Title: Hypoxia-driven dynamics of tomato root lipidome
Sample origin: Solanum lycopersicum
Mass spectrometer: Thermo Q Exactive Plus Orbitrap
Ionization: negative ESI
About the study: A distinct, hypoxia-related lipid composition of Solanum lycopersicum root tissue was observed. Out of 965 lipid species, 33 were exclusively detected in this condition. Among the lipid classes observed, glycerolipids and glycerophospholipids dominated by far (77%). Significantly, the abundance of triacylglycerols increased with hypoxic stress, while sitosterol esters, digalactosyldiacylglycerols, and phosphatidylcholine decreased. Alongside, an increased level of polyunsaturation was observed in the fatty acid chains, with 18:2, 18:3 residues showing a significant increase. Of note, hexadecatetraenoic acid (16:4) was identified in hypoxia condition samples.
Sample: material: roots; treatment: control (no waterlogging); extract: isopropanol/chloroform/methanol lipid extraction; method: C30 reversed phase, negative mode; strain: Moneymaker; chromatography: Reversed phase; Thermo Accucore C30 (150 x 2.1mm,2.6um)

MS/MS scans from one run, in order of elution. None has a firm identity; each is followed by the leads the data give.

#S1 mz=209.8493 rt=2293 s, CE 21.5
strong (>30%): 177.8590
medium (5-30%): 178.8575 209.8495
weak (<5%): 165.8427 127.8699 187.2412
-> Likely inorganic or metal-containing ion.

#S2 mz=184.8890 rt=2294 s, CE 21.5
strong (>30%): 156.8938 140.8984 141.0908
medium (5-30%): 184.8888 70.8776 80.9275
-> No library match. No formula scored well. Precursor loses CO to 156.8938, CO2 to 140.8984. The spectrum may be mixed.

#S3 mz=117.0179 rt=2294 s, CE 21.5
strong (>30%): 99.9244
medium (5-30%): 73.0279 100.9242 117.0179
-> Likely inorganic or metal-containing ion. The spectrum may be mixed.

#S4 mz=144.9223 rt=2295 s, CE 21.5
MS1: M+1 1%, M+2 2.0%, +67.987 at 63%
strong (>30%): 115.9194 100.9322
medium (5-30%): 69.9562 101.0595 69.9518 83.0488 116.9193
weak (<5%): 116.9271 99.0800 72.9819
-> Likely inorganic or metal-containing ion.

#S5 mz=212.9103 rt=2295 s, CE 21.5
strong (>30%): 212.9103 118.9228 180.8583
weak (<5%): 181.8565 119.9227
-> Likely inorganic or metal-containing ion.

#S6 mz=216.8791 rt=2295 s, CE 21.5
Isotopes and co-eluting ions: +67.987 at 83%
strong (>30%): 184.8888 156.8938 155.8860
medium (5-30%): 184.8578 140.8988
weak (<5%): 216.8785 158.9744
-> Likely inorganic or metal-containing ion.

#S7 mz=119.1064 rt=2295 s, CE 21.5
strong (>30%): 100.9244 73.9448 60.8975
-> Likely inorganic or metal-containing ion. This scan alone may not settle the call. The spectrum may be mixed.

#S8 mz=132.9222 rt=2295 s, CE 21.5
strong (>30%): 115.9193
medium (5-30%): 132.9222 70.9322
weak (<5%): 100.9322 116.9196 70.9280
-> Likely inorganic or metal-containing ion. This scan alone may not settle the call.

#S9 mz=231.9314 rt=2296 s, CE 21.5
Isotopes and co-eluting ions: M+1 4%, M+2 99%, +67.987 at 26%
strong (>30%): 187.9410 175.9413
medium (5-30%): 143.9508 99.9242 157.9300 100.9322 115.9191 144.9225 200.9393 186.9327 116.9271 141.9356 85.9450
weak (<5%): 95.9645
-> Likely inorganic or metal-containing ion.

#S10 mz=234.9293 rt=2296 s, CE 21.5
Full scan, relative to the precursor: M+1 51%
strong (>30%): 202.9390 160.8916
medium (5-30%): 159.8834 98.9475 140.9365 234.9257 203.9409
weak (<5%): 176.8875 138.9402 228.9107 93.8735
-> Likely inorganic or metal-containing ion.

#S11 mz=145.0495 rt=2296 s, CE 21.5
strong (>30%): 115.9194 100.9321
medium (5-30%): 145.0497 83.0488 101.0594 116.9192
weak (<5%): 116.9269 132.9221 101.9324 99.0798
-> Likely inorganic or metal-containing ion. The spectrum may be mixed.

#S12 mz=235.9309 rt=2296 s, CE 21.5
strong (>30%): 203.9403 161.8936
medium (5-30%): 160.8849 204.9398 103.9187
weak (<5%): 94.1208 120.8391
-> Likely inorganic or metal-containing ion.

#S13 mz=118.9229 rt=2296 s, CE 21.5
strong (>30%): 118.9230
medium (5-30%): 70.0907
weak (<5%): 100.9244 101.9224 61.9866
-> Likely inorganic or metal-containing ion. This scan alone may not settle the call. The spectrum may be mixed.

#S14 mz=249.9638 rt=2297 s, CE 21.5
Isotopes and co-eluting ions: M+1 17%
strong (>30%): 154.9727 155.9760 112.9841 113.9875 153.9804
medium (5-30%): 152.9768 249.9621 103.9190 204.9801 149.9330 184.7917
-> Likely inorganic or metal-containing ion.

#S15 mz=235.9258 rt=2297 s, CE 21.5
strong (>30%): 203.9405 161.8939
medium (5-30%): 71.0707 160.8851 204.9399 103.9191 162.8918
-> Likely inorganic or metal-containing ion. The spectrum may be mixed.
